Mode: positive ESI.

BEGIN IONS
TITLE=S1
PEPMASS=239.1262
97.0970 4
99.0322 7
105.0285 20
109.1007 6 C8H13+
117.0945 9
141.0483 7
163.0354 12
163.0740 100 C10H11O2+ (C3H8O2 lost)
164.0711 10
174.9885 5
184.8560 8
185.0189 5
205.1196 5
215.0251 7
221.1168 7 C13H17O3+ (H2O lost)
233.0758 6
239.1242 16
END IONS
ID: C13H19O4+; most likely C13H18O4 as [M+H]+. No structure assigned. A better scan would help confirm this. Estimated probability 0.84. Retention time: 3.8 min.
Chance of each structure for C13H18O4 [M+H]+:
- 1-(2-hydroxypropoxy)propan-2-yl benzoate, CC(O)COCC(C)OC(=O)c1ccccc1 29%
- 1-(1-hydroxypropan-2-yloxy)propan-2-yl benzoate, CC(CO)OCC(C)OC(=O)c1ccccc1 6%
- none of these 65%

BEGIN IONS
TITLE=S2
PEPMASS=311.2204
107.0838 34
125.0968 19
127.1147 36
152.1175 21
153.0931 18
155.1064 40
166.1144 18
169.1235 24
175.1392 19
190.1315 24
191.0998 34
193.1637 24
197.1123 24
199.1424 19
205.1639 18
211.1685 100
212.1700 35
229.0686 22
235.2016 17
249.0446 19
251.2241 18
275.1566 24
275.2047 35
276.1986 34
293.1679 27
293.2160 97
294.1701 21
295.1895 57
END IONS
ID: Tentative composition C18H31O4+. Much of the strong signal is not assigned to this ion. Retention time: 3.8 min.

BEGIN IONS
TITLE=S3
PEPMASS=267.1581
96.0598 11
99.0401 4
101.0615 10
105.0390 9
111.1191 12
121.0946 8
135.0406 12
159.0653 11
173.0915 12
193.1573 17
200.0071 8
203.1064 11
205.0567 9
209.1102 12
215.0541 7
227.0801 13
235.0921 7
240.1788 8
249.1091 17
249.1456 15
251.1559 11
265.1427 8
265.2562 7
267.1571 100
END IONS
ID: Tentative composition C15H23O4+. A better scan would help confirm this. Retention time: 3.8 min.

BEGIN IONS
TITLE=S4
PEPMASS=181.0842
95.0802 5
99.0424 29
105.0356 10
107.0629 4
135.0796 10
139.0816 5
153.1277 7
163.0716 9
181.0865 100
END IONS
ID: Tentative composition C10H13O3+. Retention time: 3.8 min.

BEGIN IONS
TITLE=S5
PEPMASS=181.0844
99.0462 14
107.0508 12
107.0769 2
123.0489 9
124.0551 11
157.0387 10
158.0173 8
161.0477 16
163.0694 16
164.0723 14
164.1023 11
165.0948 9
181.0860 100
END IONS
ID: Tentative composition C10H13O3+. A better scan would help confirm this. Retention time: 3.8 min.

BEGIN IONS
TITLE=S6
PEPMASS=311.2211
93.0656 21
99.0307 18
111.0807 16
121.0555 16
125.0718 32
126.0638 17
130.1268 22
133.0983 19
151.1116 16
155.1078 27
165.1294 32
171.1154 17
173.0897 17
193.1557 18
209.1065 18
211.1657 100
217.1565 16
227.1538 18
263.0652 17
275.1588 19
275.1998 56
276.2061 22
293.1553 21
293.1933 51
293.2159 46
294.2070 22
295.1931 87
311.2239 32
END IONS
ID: Tentative composition C18H31O4+. A better scan would help confirm this. Much of the strong signal is not assigned to this ion. Retention time: 3.8 min.

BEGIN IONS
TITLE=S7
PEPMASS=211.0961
93.0542 3
96.0506 2
96.0913 2
99.0501 3
104.9945 4
105.0130 4
105.0342 34 C7H5O+ benzoyl
106.0460 3
107.0858 3
111.0365 3
119.0826 3
124.9899 2
125.0897 3
127.0791 2
135.1196 10
136.1252 2
141.0691 3
149.0241 5 C8H5O3+ (C3H10O lost)
149.0596 100 C9H9O2+ (C2H6O2 lost)
150.0638 9
151.0596 2
151.1142 3
165.0860 3
175.1448 3
178.9963 2
193.1482 2
194.1650 2
211.0976 9 C11H15O4+ (precursor)
END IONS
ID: Likely 2-(2-Hydroxyethoxy)ethyl benzoate, O=C(OCCOCCO)c1ccccc1 (C11H14O4, [M+H]+). Likely class: Benzene and substituted derivatives. A better scan would help confirm this. Estimated probability 0.76. Retention time: 3.8 min.
Chance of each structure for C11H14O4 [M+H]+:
- 2-(2-Hydroxyethoxy)ethyl benzoate, O=C(OCCOCCO)c1ccccc1 76%
- none of these 24%

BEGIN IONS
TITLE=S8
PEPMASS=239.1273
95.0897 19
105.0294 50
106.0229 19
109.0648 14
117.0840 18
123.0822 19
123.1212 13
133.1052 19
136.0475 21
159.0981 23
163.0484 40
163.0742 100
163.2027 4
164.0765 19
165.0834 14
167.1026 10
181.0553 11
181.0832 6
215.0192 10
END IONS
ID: C13H19O4+; most likely C13H18O4 as [M+H]+. No structure assigned. Much of the strong signal is not assigned to this ion. Retention time: 3.8 min.

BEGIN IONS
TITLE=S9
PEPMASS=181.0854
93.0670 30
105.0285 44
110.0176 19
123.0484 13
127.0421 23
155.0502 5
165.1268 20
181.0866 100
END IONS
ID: The ion is C10H13O3+. A better scan would help confirm this. Much of the strong signal is not assigned to this ion. Retention time: 3.8 min.

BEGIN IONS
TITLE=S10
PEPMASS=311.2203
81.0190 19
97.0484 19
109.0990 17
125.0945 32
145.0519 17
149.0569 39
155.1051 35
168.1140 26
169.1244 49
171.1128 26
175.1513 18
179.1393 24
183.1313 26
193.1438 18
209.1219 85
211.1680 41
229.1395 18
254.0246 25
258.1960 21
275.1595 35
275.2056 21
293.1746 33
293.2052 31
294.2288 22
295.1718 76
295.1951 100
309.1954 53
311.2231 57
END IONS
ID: Tentative composition C18H31O4+. A better scan would help confirm this. Much of the strong signal is not assigned to this ion. Retention time: 3.8 min.

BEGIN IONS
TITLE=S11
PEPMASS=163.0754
105.0329 27 C7H5O+ (C3H6O lost)
105.0697 4 C8H9+ (C2H2O2 lost)
147.0840 5
163.0757 100 C10H11O2+ (precursor)
END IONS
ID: C10H11O2+; most likely C10H10O2 as [M+H]+. No structure assigned. Estimated probability 0.86. Retention time: 3.9 min.
Chance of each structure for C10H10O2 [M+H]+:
- Benzoylacetone, CC(=O)CC(=O)c1ccccc1 20%
- [6-(2-methoxyethenyl)cyclohexa-2,4-dien-1-ylidene]methanone, COC=CC1C=CC=CC1=C=O 19%
- Allyl benzoate, C=CCOC(=O)c1ccccc1 8%
- none of these 53%

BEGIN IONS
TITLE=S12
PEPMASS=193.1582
93.0716 15 C7H9+
95.0889 8
99.0830 8
105.0659 10
107.0865 13 C8H11+ (C5H10O lost)
109.1001 9 C8H13+ (C5H8O lost)
110.0512 13
119.0875 5
121.1025 10 C9H13+ (C4H8O lost)
133.1044 23
134.0990 8
135.0922 6
135.1160 47 C10H15+ (C3H6O lost)
136.1178 6
137.1007 5
175.1207 7
175.1485 98 C13H19+ (H2O lost)
176.1516 12
193.1600 100 C13H21O+ (precursor)
END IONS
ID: C13H21O+; most likely C13H20O as [M+H]+. No structure assigned. A better scan would help confirm this. Estimated probability 0.74. Retention time: 3.9 min.
Chance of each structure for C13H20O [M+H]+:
- Ionone, CC(=O)C=CC1C(C)=CCCC1(C)C 9%
- 1-(3-methyl-6-prop-1-en-2-ylcyclohex-2-en-1-yl)propan-2-one, C=C(C)C1CCC(C)=CC1CC(C)=O 5%
- pseudoionone, CC(=O)C=CC=C(C)CCC=C(C)C 3%
- none of these 83%

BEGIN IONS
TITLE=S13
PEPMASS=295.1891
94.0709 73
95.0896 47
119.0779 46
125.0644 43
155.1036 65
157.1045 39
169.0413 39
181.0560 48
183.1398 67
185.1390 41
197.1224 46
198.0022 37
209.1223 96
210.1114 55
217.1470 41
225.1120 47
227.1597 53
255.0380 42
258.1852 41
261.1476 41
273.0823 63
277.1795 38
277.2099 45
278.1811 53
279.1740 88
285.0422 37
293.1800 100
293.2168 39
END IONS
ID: Tentative composition C17H27O4+. A better scan would help confirm this. Much of the strong signal is not assigned to this ion. Retention time: 3.9 min.

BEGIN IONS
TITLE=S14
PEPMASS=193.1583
93.0696 18 C7H9+
107.0858 29 C8H11+ (C5H10O lost)
119.0721 27
123.1167 16 C9H15+ (C4H6O lost)
124.1149 17
135.0751 13
135.1170 62 C10H15+ (C3H6O lost)
137.0958 20 C9H13O+ (C4H8 lost)
151.0823 27
173.1273 20
174.1999 23
175.0439 11
175.1090 20
175.1478 63 C13H19+ (H2O lost)
176.0199 5
177.1333 29
181.0431 11
193.1596 100 C13H21O+ (precursor)
END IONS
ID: C13H21O+; most likely C13H20O as [M+H]+. No structure assigned. Estimated probability 0.83. Retention time: 3.9 min.
Chance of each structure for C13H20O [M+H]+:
- Ionone, CC(=O)C=CC1C(C)=CCCC1(C)C 30%
- 4-(2,2-dimethyl-6-methylidenecyclohexylidene)butan-2-one, C=C1CCCC(C)(C)C1=CCC(C)=O 6%
- beta-ionone, CC(=O)C=CC1=C(C)CCCC1(C)C 6%
- none of these 58%

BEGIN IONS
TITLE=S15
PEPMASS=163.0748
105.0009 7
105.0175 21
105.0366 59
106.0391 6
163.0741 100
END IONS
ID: Tentative composition C10H11O2+. A better scan would help confirm this. Retention time: 3.9 min.

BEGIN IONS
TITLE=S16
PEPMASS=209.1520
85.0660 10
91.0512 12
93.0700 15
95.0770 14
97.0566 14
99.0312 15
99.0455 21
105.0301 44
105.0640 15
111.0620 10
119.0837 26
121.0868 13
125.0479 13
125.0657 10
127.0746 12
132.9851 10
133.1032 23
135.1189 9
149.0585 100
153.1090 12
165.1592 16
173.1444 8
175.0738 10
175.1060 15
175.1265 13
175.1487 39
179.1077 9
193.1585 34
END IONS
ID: Tentative composition C13H21O2+. A better scan would help confirm this. Much of the strong signal is not assigned to this ion. Retention time: 3.9 min.

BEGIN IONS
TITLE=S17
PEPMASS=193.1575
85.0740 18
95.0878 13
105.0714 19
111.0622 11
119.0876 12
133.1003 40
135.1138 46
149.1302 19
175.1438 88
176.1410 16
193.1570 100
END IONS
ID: The ion is C13H21O+. A better scan would help confirm this. Retention time: 3.9 min.

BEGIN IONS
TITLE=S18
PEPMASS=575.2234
97.0615 1
113.0648 1
143.1134 1
187.1169 1
209.1218 1
255.1636 1
261.1066 40
262.1141 5
271.2072 1
333.1588 3
334.1620 2
335.1766 5
336.1945 1
337.1020 100 C18H18NaO5+
337.1678 2
337.1941 2
338.0541 3
338.1061 24
339.1234 1
339.1778 1
339.2169 1
340.2122 1
350.2200 1
365.1272 9 C18H21O8+
366.1329 1
386.1007 1
484.2896 1
520.3310 1
END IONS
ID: Tentative composition C31H36NaO9+. Estimated probability 0.60. Retention time: 3.9 min.

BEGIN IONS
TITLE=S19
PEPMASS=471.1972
125.0995 3
133.0917 3
143.1167 2
149.1069 3
167.1406 3
175.0609 2
179.0083 3
182.1002 2
183.1190 2
205.1195 2
209.0793 3
233.0785 32
234.0805 5
235.0836 4
260.0958 2
261.0461 3
261.1082 100 C13H18NaO4+
262.1123 22
263.0848 2
263.1177 5
302.1364 3
309.1463 2
327.1404 3
333.6579 3
341.2004 2
353.1417 3
373.2122 2
469.2777 4
END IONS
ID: C24H32NaO8+; most likely C24H32O8 as [M+Na]+. No structure assigned. Estimated probability 0.78. Retention time: 3.9 min.

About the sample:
Source: Homo sapiens
Instrument: maXis
Study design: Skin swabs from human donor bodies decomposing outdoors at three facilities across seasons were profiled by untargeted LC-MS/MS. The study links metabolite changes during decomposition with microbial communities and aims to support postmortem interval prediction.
Material: skin swab
Clinical group: deceased
Method: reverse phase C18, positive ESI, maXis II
Extract: 80% methanol
Treatment: decomposition of donor body outdoors
Title: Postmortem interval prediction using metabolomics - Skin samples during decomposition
